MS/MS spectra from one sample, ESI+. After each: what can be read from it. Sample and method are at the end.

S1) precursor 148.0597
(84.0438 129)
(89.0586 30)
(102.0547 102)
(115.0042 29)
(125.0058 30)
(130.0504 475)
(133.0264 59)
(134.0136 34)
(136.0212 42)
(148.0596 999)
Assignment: [M+H]+ of C5H9NO4; best candidate, uncertain: glutamic acid, NC(CCC(=O)O)C(=O)O. Retention 0.3 min.
Structure candidates for C5H9NO4 [M+H]+, most likely first: glutamic acid, NC(CCC(=O)O)C(=O)O: 0.57; 4-Hydroxyglutamate semialdehyde, NC(CC(O)C=O)C(=O)O: 0.09; 4-[formyl(hydroxy)amino]butanoic acid, O=CN(O)CCCC(=O)O: 0.04; not listed: 0.30
Fragment ions: 84.0438 C4H6NO+ (loss of CH2O2 + H2O); 89.0586 C4H9O2+ (loss of CHNO2); 102.0547 C4H8NO2+ (loss of CH2O2); 130.0504 C5H8NO3+ (loss of H2O); 148.0596 C5H10NO4+ (precursor)

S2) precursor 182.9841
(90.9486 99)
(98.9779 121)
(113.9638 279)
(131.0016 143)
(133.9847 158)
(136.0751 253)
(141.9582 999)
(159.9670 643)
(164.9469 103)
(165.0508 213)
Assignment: Reads as inorganic or metal-containing ion. Retention 0.6 min.

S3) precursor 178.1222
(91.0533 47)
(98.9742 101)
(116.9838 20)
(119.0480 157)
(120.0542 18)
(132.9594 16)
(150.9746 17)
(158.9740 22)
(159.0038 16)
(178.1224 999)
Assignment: Ion formula C11H16NO+; adduct and structure open. Retention 0.3 min.

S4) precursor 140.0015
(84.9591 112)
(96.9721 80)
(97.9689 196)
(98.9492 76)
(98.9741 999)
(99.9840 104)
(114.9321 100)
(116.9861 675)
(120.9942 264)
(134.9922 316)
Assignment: Reads as inorganic or metal-containing ion. Retention 0.5 min.

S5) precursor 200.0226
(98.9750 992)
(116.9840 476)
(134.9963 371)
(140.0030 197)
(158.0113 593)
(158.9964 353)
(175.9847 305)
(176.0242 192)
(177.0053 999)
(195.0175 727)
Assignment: Reads as calcium adduct ion (CaC6H10NO4+). Retention 0.8 min.

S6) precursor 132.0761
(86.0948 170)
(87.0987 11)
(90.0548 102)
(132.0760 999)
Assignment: Ion formula C4H10N3O2+; adduct and structure open. Retention 0.3 min.

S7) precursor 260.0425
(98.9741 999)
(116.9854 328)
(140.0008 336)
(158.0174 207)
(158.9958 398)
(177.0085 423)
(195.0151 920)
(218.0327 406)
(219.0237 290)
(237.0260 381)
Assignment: Reads as calcium adduct ion (CaC8H14NO6+). A better scan would help confirm this. Retention 0.6 min.

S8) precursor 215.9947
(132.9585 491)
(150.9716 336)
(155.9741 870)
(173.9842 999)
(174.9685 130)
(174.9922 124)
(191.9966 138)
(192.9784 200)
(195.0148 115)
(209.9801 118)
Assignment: Reads as inorganic or metal-containing ion. Retention 0.4 min.

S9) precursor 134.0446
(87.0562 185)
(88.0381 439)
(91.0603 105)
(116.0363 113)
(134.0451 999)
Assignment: [M+H]+ of C4H7NO4; best candidate, uncertain: Aspartic acid, NC(CC(=O)O)C(=O)O. Class: Carboxylic acids and derivatives. Retention 0.3 min.
Structure candidates for C4H7NO4 [M+H]+, most likely first: Aspartic acid, NC(CC(=O)O)C(=O)O: 0.51; Iminodiacetic acid, O=C(O)CNCC(=O)O: 0.10; not listed: 0.39
Fragment ions: 88.0381 C3H6NO2+ (loss of CH2O2); 134.0451 C4H8NO4+ (precursor)

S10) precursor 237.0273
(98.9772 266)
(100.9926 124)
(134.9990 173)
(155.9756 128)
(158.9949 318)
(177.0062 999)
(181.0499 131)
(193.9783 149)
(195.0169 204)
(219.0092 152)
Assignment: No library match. No formula scored well. Losses from the precursor: C2H2O to 195.0169, C2H4O2 to 177.0062. Retention 0.4 min.

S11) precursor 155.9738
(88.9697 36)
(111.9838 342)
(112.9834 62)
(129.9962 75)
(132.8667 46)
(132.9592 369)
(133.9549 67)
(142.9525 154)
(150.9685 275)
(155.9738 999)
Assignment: Reads as inorganic or metal-containing ion. Retention 0.4 min.

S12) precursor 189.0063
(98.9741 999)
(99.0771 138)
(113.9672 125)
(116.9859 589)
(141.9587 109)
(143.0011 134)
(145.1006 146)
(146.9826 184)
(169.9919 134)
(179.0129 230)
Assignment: C6H6ClN2O3+; most likely C6H5ClN2O3 as [M+H]+. No structure assigned. A better scan would help confirm this. Retention 0.6 min.
Fragment ions: 98.9741 C3ClN2+ (loss of C3H6O3); 116.9859 C3H2ClN2O+ (loss of C3H4O2); 143.0011 C5H4ClN2O+ (loss of CH2O2)

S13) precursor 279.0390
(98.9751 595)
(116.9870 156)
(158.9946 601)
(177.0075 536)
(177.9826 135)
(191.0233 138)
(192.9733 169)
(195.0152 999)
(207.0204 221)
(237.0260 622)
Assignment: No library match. No formula scored well. Losses from the precursor: C6H10O5 to 116.9870, C6H12O6 to 98.9751. Retention 0.6 min.

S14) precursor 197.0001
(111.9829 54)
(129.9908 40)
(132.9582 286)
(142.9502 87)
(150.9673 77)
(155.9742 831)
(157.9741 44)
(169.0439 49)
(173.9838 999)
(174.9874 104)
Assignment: Reads as inorganic or metal-containing ion. Retention 0.3 min.

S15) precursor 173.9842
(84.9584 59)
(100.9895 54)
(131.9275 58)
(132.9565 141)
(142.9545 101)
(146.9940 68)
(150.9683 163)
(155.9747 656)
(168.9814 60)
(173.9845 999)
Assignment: Reads as inorganic or metal-containing ion. Retention 0.4 min.

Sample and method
Mass spectrometer: maXis
Preparation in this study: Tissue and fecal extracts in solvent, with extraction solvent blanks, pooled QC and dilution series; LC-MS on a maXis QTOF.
This injection: run type: pooled QC
Title: CalTech murine model autism study
